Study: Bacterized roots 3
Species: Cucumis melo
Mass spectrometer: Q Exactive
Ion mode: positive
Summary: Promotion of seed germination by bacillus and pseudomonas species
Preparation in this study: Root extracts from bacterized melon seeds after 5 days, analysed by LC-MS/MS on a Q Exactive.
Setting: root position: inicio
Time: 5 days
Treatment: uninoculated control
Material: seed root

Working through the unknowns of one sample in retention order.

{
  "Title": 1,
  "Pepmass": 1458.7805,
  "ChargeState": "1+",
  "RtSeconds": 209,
  "data": [[95.0493, 0.325, "C6H7O+"], [97.0649, 0.159, "C6H9O+"], [111.0807, 0.197, "C7H11O+"], [123.0806, 0.109, "C8H11O+"], [135.0805, 0.207, "C9H11O+"], [139.0754, 0.108, "C8H11O2+"], [149.0962, 0.165, "C10H13O+"], [159.1171, 0.109, "C12H15+"], [161.0965, 0.250, "C11H13O+"], [171.1173, 0.102, "C13H15+"], [175.1122, 0.178, "C12H15O+"], [189.1276, 0.139, "C13H17O+"], [241.1586, 0.137, "C17H21O+"], [325.2166, 0.177, "C22H29O2+"], [445.2740, 0.208, "C30H37O3+"], [463.2849, 0.443, "C30H39O4+"], [481.2954, 1.000, "C30H41O5+"], [499.3063, 0.197, "C30H43O6+"], [577.3171, 0.117], [607.3277, 0.284], [625.3381, 0.749], [643.3477, 0.395]]
}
[2M+NH4]+ of C38H56O13; a weak lead is Cucurbitacin B 2-O-beta-D-glucoside, CC(=O)OC(C)(C)C=CC(=O)C(C)(O)C1C(O)CC2(C)C3CC=C4C(CC(OC5OC(CO)C(O)C(O)C5O)C(=O)C4(C)C)C3(C)C(=O)CC12C or something close to it. This ion alone may not settle the call. Confidence 0.56.

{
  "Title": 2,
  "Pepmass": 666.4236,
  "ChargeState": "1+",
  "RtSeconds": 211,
  "data": [[85.0286, 0.089, "C4H5O2+"], [85.0650, 0.241, "C5H9O+"], [93.0700, 0.131, "C7H9+"], [95.0858, 0.355, "C7H11+"], [105.0700, 0.098, "C8H9+"], [107.0857, 0.282, "C8H11+"], [109.1011, 0.325, "C8H13+"], [119.0860, 0.225, "C9H11+"], [121.1018, 0.118, "C9H13+"], [131.0860, 0.411, "C10H11+"], [133.1015, 0.136, "C10H13+"], [145.1004, 0.137, "C11H13+"], [147.1170, 0.234, "C11H15+"], [149.0967, 0.107, "C10H13O+"], [153.0909, 0.102, "C9H13O2+"], [173.1328, 1.000, "C13H17+"], [185.1332, 0.093, "C14H17+"], [187.1484, 0.093, "C14H19+"], [189.1640, 0.113, "C14H21+"], [201.1638, 0.100, "C15H21+"], [205.1227, 0.094, "C13H17O2+"], [261.1858, 0.119, "C17H25O2+"]]
}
C36H60NO10+; most likely C36H56O10 as [M+NH4]+. No structure assigned. Confidence 0.85.

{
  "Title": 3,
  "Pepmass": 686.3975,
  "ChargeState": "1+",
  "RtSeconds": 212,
  "data": [[83.0493, 0.058, "C5H7O+"], [87.0442, 0.077, "C4H7O2+"], [89.0598, 0.145, "C4H9O2+"], [99.0443, 0.111, "C5H7O2+"], [111.0441, 0.113, "C6H7O2+"], [125.0961, 0.076, "C8H13O+"], [133.0863, 0.066, "C6H13O3+"], [155.0708, 0.148, "C8H11O3+"], [197.1169, 0.032], [215.1283, 1.000, "C11H19O4+"], [257.1390, 0.033], [259.1536, 0.148, "C13H23O5+"], [303.1810, 0.094, "C15H27O6+"], [343.1766, 0.056, "C17H27O7+"], [347.2079, 0.032], [475.2502, 0.021], [651.3586, 0.073, "C31H55O14+ (loss of H2O + NH3)"]]
}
C31H60NO15+; most likely C31H56O15 as [M+NH4]+. No structure assigned. Confidence 0.81.

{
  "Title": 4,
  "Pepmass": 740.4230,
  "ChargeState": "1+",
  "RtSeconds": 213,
  "data": [[95.0856, 0.250, "C7H11+"], [107.0855, 0.079, "C8H11+"], [113.0962, 1.000, "C7H13O+"], [121.1012, 0.095, "C9H13+"], [123.0805, 0.120, "C8H11O+"], [135.0804, 0.121, "C9H11O+"], [141.0909, 0.073, "C8H13O2+"], [149.0963, 0.182, "C10H13O+"], [163.1121, 0.110, "C11H15O+"], [167.1068, 0.204, "C10H15O2+"], [175.1121, 0.096, "C12H15O+"], [187.1123, 0.071, "C13H15O+"], [189.1275, 0.093, "C13H17O+"], [241.1590, 0.082, "C17H21O+"], [447.2899, 0.132], [465.3000, 0.293], [483.3104, 0.381, "C30H43O5+"], [501.3208, 0.092, "C30H45O6+"], [579.3298, 0.076, "C35H47O7+"], [609.3428, 0.082, "C36H49O8+"], [627.3536, 0.194, "C36H51O9+"], [645.3632, 0.127, "C36H53O10+ (loss of C2H9NO3)"]]
}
Likely Arvenin II, CC(=O)OC(C)(C)CCC(=O)C(C)(O)C1C(O)CC2(C)C3CC=C4C(CC(OC5OC(CO)C(O)C(O)C5O)C(=O)C4(C)C)C3(C)C(=O)CC12C or a close isomer (C38H58O13, [M+NH4]+). Confidence 0.86.
Chance of each structure for C38H58O13 [M+NH4]+: 13% Arvenin II, CC(=O)OC(C)(C)CCC(=O)C(C)(O)C1C(O)CC2(C)C3CC=C4C(CC(OC5OC(CO)C(O)C(O)C5O)C(=O)C4(C)C)C3(C)C(=O)CC12C | 87% something else

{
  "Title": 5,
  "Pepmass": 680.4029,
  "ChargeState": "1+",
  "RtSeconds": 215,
  "data": [[107.0856, 0.291, "C8H11+"], [109.1015, 0.226, "C8H13+"], [111.0806, 0.692, "C7H11O+"], [113.0597, 0.356, "C6H9O2+"], [119.0854, 0.222, "C9H11+"], [121.1012, 0.209, "C9H13+"], [123.0804, 0.442, "C8H11O+"], [139.0755, 0.387, "C8H11O2+"], [147.1167, 0.382, "C11H15+"], [149.0965, 0.313, "C10H13O+"], [159.1167, 0.317, "C12H15+"], [171.1169, 0.353, "C13H15+"], [175.1125, 0.202, "C12H15O+"], [179.1069, 0.244, "C11H15O2+"], [187.1119, 0.255, "C13H15O+"], [189.1272, 0.343, "C13H17O+"], [241.1586, 0.280, "C17H21O+"], [285.1851, 0.213, "C19H25O2+"], [325.2166, 0.222, "C22H29O2+"], [447.2901, 0.265], [465.3008, 1.000], [483.3105, 0.761, "C30H43O5+"]]
}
C36H58NO11+; most likely C36H54O11 as [M+NH4]+. No structure assigned. This scan alone may not settle the call. Confidence 0.79.

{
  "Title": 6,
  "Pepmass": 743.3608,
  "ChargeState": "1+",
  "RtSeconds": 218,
  "data": [[215.1270, 0.029], [351.1418, 0.283, "C16H24NaO7+"], [683.3411, 1.000, "C36H52NaO11+ (loss of C2H4O2)"], [743.3629, 0.620, "C38H56NaO13+ (precursor)"]]
}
Ion formula probably C38H56NaO13+. Confidence 0.54.
Chance of each structure for C38H56O13 [M+Na]+: 22% Cucurbitacin B 2-O-beta-D-glucoside, CC(=O)OC(C)(C)C=CC(=O)C(C)(O)C1C(O)CC2(C)C3CC=C4C(CC(OC5OC(CO)C(O)C(O)C5O)C(=O)C4(C)C)C3(C)C(=O)CC12C | 78% something else

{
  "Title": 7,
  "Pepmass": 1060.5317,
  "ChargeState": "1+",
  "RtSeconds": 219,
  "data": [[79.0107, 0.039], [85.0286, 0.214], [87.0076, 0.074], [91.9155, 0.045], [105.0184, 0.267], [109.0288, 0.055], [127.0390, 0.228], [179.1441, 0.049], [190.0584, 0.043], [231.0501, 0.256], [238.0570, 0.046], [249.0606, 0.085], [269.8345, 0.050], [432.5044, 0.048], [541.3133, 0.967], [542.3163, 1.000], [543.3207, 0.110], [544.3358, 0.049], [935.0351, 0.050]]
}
The ion is C51H82NO22+. This scan alone may not settle the call. Some main peaks are unassigned, so the spectrum may be mixed.

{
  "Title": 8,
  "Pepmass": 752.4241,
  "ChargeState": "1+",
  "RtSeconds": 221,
  "data": [[105.0701, 0.269, "C8H9+"], [107.0857, 0.377, "C8H11+"], [133.1015, 0.349, "C10H13+"], [145.1012, 0.364, "C11H13+"], [159.1019, 0.462, "C8H15O3+"], [161.0964, 0.281, "C11H13O+"], [161.1328, 0.379, "C12H17+"], [173.1324, 0.498, "C13H17+"], [175.1112, 0.266, "C12H15O+"], [175.1483, 0.341, "C13H19+"], [189.1274, 0.411, "C13H17O+"], [189.1641, 0.866, "C14H21+"], [217.1589, 0.280, "C15H21O+"], [351.2672, 0.310, "C25H35O+"], [379.2638, 0.363, "C26H35O2+"], [397.2746, 0.301, "C26H37O3+"], [433.3103, 0.422, "C30H41O2+"], [451.3212, 1.000, "C30H43O3+"], [463.2846, 0.263], [469.3327, 0.891, "C30H45O4+"], [481.2954, 0.775, "C30H41O5+"], [499.3051, 0.341, "C30H43O6+"]]
}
C39H62NO13+; most likely C39H58O13 as [M+NH4]+. No structure assigned. Class: Steroids and steroid derivatives. This scan alone may not settle the call. Confidence 0.85.

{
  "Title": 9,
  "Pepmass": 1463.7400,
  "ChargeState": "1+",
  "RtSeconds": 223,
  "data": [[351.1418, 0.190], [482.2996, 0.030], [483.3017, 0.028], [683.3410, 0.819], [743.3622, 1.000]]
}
Ion formula probably C76H112NaO26+. Some main peaks are unassigned, so the spectrum may be mixed.

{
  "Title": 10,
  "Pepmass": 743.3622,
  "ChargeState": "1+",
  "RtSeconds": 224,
  "data": [[351.1419, 0.252, "C16H24NaO7+"], [683.3409, 1.000, "C36H52NaO11+ (loss of C2H4O2)"], [743.3619, 0.505, "C38H56NaO13+ (precursor)"]]
}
Likely Cucurbitacin B 2-O-beta-D-glucoside, CC(=O)OC(C)(C)C=CC(=O)C(C)(O)C1C(O)CC2(C)C3CC=C4C(CC(OC5OC(CO)C(O)C(O)C5O)C(=O)C4(C)C)C3(C)C(=O)CC12C or a close isomer (C38H56O13, [M+Na]+). Confidence 0.87.
Chance of each structure for C38H56O13 [M+Na]+: 49% Cucurbitacin B 2-O-beta-D-glucoside, CC(=O)OC(C)(C)C=CC(=O)C(C)(O)C1C(O)CC2(C)C3CC=C4C(CC(OC5OC(CO)C(O)C(O)C5O)C(=O)C4(C)C)C3(C)C(=O)CC12C | 5% CC(=O)OC(C)(C)C=CC(=O)C(C)(O)C1C(OC2OC(CO)C(O)C(O)C2O)CC2(C)C3CC=C4C(CC(O)C(=O)C4(C)C)C3(C)C(=O)CC12C | 5% CC(=O)OC(C)(C)C=CC(=O)C(C)(O)C1C(O)CC2(C)C3CC=C4C(CC5OC6OC(CO)C(O)C(O)C6OC5(O)C4(C)C)C3(C)C(=O)CC12C | 41% something else

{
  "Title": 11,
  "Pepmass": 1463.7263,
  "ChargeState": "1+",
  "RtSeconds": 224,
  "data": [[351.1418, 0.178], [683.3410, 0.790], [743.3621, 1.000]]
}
Ion formula probably C76H112NaO26+. Some main peaks are unassigned, so the spectrum may be mixed.

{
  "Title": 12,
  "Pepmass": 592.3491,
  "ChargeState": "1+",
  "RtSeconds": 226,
  "data": [[95.0492, 0.115, "C6H7O+"], [109.0649, 1.000, "C7H9O+"], [111.0805, 0.399, "C7H11O+"], [121.0651, 0.098, "C8H9O+"], [125.0597, 0.156, "C7H9O2+"], [135.0804, 0.148, "C9H11O+"], [137.0598, 0.363, "C8H9O2+"], [145.1011, 0.083, "C11H13+"], [147.1169, 0.117, "C11H15+"], [149.0963, 0.102, "C10H13O+"], [159.1170, 0.085, "C12H15+"], [163.0756, 0.183, "C10H11O2+"], [169.0862, 0.227, "C9H13O3+"], [171.1168, 0.094, "C13H15+"], [175.1118, 0.108, "C12H15O+"], [177.0912, 0.082, "C11H13O2+"], [187.1118, 0.097, "C13H15O+"], [189.1276, 0.186, "C13H17O+"], [479.2793, 0.362, "C30H39O5+"], [497.2896, 0.241, "C30H41O6+ (loss of C2H9NO3)"], [539.3007, 0.260, "C32H43O7+ (loss of 2 H2O + NH3)"], [557.3114, 0.226, "C32H45O8+ (loss of H2O + NH3)"]]
}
C32H50NO9+; most likely C32H46O9 as [M+NH4]+. No structure assigned. Confidence 0.89.

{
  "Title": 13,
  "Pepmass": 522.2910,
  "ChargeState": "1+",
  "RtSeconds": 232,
  "data": [[81.0336, 0.047, "C5H5O+"], [82.8792, 0.024], [83.0495, 0.124, "C5H7O+"], [83.0857, 0.053, "C6H11+"], [97.1013, 0.332, "C7H13+"], [107.0856, 0.056, "C8H11+"], [109.1011, 0.030], [111.0442, 1.000, "C6H7O2+"], [125.0962, 0.405, "C8H13O+"], [129.0544, 0.042, "C6H9O3+"], [153.0913, 0.047, "C9H13O2+"], [171.1019, 0.166, "C9H15O3+"], [189.1122, 0.562, "C9H17O4+"], [211.0977, 0.034], [215.1286, 0.172, "C11H19O4+"], [243.1234, 0.036], [263.1275, 0.123, "C15H19O4+"], [299.1488, 0.450, "C15H23O6+"], [317.1591, 0.104, "C15H25O7+"], [469.2445, 0.580, "C24H37O9+ (loss of 2 H2O + NH3)"], [487.2568, 0.330], [520.1675, 0.031]]
}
C24H44NO11+; most likely C24H40O11 as [M+NH4]+. No structure assigned. Confidence 0.80.

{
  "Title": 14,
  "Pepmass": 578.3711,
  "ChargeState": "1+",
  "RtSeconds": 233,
  "data": [[93.0702, 0.225, "C7H9+"], [95.0855, 0.299, "C7H11+"], [105.0702, 0.289, "C8H9+"], [107.0857, 0.514, "C8H11+"], [109.1014, 0.240, "C8H13+"], [121.1013, 0.218, "C9H13+"], [123.0805, 0.329, "C8H11O+"], [135.0805, 0.339, "C9H11O+"], [145.1013, 0.305, "C11H13+"], [147.1171, 0.882, "C11H15+"], [149.0964, 0.819, "C10H13O+"], [159.1174, 0.472, "C12H15+"], [161.1329, 0.235, "C12H17+"], [171.1174, 0.335, "C13H15+"], [175.1122, 0.282, "C12H15O+"], [187.1121, 0.258, "C13H15O+"], [189.1278, 0.570, "C13H17O+"], [299.2002, 0.275, "C20H27O2+"], [405.2792, 0.293], [447.2910, 0.304, "C30H39O3+"], [465.3001, 1.000, "C30H41O4+"], [483.3115, 0.994, "C30H43O5+ (loss of C2H9NO3)"]]
}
Ion formula probably C32H52NO8+. Confidence 0.84.
Chance of each structure for C32H48O8 [M+NH4]+: 11% Dihydrocucurbitacin b, CC(=O)OC(C)(C)CCC(=O)C(C)(O)C1C(O)CC2(C)C3CC=C4C(CC(O)C(=O)C4(C)C)C3(C)C(=O)CC12C | 4% Cucurbitacin q1, CC(=O)OC(C)(C)C=CC(=O)C(C)(O)C1C(O)CC2(C)C3CC=C4C(CC(O)C(O)C4(C)C)C3(C)C(=O)CC12C | 85% something else

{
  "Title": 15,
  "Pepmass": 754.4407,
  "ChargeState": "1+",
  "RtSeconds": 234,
  "data": [[93.0699, 0.098, "C7H9+"], [95.0856, 0.140, "C7H11+"], [109.1013, 0.127, "C8H13+"], [119.0856, 0.133, "C9H11+"], [121.1014, 0.121, "C9H13+"], [125.0962, 0.164, "C8H13O+"], [135.1168, 0.188, "C10H15+"], [139.0755, 0.109, "C8H11O2+"], [141.0909, 0.144, "C8H13O2+"], [147.1169, 0.110, "C11H15+"], [161.1329, 0.275, "C12H17+"], [173.1326, 0.169, "C13H17+"], [175.1119, 0.131, "C12H15O+"], [175.1483, 0.229, "C13H19+"], [185.1325, 0.102, "C14H17+"], [187.1481, 0.102, "C14H19+"], [189.1636, 0.246, "C14H21+"], [301.2159, 0.123, "C20H29O2+"], [319.2266, 0.215, "C20H31O3+"], [435.3263, 0.517, "C30H43O2+"], [453.3360, 1.000, "C30H45O3+"], [471.3473, 0.643, "C30H47O4+"]]
}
Ion formula probably C39H64NO13+. Confidence 0.50.

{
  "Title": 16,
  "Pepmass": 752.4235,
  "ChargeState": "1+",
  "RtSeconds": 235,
  "data": [[107.0856, 0.257, "C8H11+"], [109.1011, 0.456, "C8H13+"], [121.1013, 0.224, "C9H13+"], [127.0392, 0.269, "C6H7O3+"], [133.1014, 0.270, "C10H13+"], [135.1166, 0.297, "C10H15+"], [137.0962, 0.119, "C9H13O+"], [151.1116, 0.122, "C10H15O+"], [159.1168, 0.262, "C12H15+"], [173.1328, 0.297, "C13H17+"], [189.1636, 0.302, "C14H21+"], [195.1380, 0.123, "C12H19O2+"], [217.1586, 0.203, "C15H21O+"], [243.1741, 0.429, "C17H23O+"], [327.2319, 0.646, "C22H31O2+"], [351.2319, 0.122, "C24H31O2+"], [367.2643, 0.251, "C25H35O2+"], [369.2436, 1.000, "C24H33O3+"], [439.3227, 0.294, "C29H43O3+"], [451.3220, 0.639, "C30H43O3+"], [469.3304, 0.993, "C30H45O4+"], [487.3429, 0.237, "C30H47O5+"]]
}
C39H62NO13+; most likely C39H58O13 as [M+NH4]+. No structure assigned. Class: Steroids and steroid derivatives. This scan alone may not settle the call. Confidence 0.85.

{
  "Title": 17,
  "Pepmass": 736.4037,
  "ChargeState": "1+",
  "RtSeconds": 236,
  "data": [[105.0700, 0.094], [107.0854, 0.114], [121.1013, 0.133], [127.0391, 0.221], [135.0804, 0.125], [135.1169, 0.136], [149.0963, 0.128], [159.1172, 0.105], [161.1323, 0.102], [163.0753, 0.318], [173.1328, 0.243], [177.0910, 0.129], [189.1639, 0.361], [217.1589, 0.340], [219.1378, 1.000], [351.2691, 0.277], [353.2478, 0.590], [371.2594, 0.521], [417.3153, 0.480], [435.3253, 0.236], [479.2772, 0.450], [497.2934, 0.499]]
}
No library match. Formula: undetermined. Small ions: 173.1328 C13H17+, 161.1323 C12H17+, 159.1172 C12H15+, 149.0963 C10H13O+, 135.1169 C10H15+, 135.0804 C9H11O+, 127.0391 C6H7O3+, 121.1013 C9H13+, 107.0854 C8H11+, 105.0700 C8H9+.

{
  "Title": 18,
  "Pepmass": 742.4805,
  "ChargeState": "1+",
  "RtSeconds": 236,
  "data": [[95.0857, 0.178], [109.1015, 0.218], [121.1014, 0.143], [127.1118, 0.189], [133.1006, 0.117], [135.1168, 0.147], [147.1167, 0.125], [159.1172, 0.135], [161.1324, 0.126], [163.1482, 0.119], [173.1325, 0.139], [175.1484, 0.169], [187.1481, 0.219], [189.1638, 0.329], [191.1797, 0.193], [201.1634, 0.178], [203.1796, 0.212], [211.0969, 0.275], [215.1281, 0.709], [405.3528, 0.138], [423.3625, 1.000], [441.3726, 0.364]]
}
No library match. Candidate ion formulas, none certain: C43H69NO7P+ (100% of fragment height). Small ions: 173.1325 C13H17+, 163.1482 C12H19+, 161.1324 C12H17+, 159.1172 C12H15+, 147.1167 C11H15+, 135.1168 C10H15+, 127.1118 C8H15O+, 121.1014 C9H13+, 109.1015 C8H13+, 95.0857 C7H11+.

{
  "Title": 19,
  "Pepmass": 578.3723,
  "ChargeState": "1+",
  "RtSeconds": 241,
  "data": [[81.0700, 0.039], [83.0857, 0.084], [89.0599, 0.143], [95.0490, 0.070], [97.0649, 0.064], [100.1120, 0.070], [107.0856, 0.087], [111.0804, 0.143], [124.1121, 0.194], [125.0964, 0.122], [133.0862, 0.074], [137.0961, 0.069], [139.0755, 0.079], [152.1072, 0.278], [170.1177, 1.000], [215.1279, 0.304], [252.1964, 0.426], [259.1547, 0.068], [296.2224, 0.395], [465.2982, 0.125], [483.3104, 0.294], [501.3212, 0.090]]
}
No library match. Formula: undetermined. Small ions: 170.1177 C9H16NO2+, 152.1072 C9H14NO+, 137.0961 C9H13O+, 133.0862 C6H13O3+, 125.0964 C8H13O+, 124.1121 C8H14N+, 111.0804 C7H11O+, 107.0856 C8H11+, 100.1120 C6H14N+, 97.0649 C6H9O+, 95.0490 C6H7O+, 89.0599 C4H9O2+, 83.0857 C6H11+.

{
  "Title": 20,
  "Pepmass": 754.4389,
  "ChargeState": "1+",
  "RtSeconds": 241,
  "data": [[81.0701, 0.094, "C6H9+"], [107.0859, 0.139, "C8H11+"], [109.1013, 1.000, "C8H13+"], [123.1171, 0.107, "C9H15+"], [127.0392, 0.122, "C6H7O3+"], [137.0963, 0.238, "C9H13O+"], [173.1328, 0.207, "C13H17+"], [175.1482, 0.105, "C13H19+"], [187.1480, 0.095, "C14H19+"], [189.1641, 0.105, "C14H21+"], [214.1444, 0.114, "C11H20NO3+"], [215.1282, 0.346, "C11H19O4+"], [323.2375, 0.136, "C23H31O+"], [335.2368, 0.224, "C24H31O+"], [341.2465, 0.191, "C23H33O2+"], [353.2480, 0.322, "C24H33O2+"], [371.2573, 0.174, "C24H35O3+"], [405.3171, 0.097, "C29H41O+"], [435.3296, 0.196], [453.3367, 0.537, "C30H45O3+"], [471.3456, 0.108, "C30H47O4+"], [619.3109, 0.416]]
}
C39H64NO13+; most likely C39H60O13 as [M+NH4]+. No structure assigned. Confidence 0.77.

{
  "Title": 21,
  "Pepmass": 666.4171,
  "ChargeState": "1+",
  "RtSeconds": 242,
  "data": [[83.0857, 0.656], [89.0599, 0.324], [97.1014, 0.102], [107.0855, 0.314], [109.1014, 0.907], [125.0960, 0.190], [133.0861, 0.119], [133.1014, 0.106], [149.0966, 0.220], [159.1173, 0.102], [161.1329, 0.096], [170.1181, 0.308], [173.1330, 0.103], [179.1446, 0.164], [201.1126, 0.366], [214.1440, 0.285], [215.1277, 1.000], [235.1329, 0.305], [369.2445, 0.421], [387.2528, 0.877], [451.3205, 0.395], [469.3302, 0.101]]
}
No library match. Formula: undetermined. Small ions: 173.1330 C13H17+, 170.1181 C9H16NO2+, 161.1329 C12H17+, 159.1173 C12H15+, 149.0966 C10H13O+, 133.1014 C10H13+, 133.0861 C6H13O3+, 125.0960 C8H13O+, 109.1014 C8H13+, 107.0855 C8H11+, 97.1014 C7H13+, 89.0599 C4H9O2+, 83.0857 C6H11+.

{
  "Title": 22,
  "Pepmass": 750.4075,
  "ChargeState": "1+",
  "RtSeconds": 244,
  "data": [[85.0286, 0.698, "C4H5O2+"], [97.0286, 0.340, "C5H5O2+"], [105.0184, 0.333, "C3H5O4+"], [105.0700, 0.238, "C8H9+"], [107.0857, 0.651, "C8H11+"], [109.0286, 0.438, "C6H5O2+"], [109.1013, 0.908, "C8H13+"], [127.0391, 0.719, "C6H7O3+"], [145.0496, 0.293, "C6H9O4+"], [145.1014, 0.336, "C11H13+"], [147.1169, 0.713, "C11H15+"], [151.1119, 0.248, "C10H15O+"], [159.0291, 0.247, "C6H7O5+"], [171.1169, 0.324, "C13H15+"], [175.1121, 0.365, "C12H15O+"], [189.1275, 1.000, "C13H17O+"], [263.1797, 0.295, "C20H23+"], [389.2846, 0.297, "C28H37O+"], [407.2956, 0.273, "C28H39O2+"], [431.2931, 0.239, "C30H39O2+"], [449.3056, 0.777, "C30H41O3+"], [467.3162, 0.907, "C30H43O4+"]]
}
C39H60NO13+; most likely C39H56O13 as [M+NH4]+. No structure assigned. Confidence 0.80.
Chance of each structure for C39H56O13 [M+NH4]+: 22% CC(C)=CC1CC(C)(O)C2C(CC3(C)C4CC=C5C(CC(OC6OC(COC(=O)CC(=O)O)C(O)C(O)C6O)C(=O)C5(C)C)C4(C)C(=O)CC23C)O1 (in silico) | 78% something else
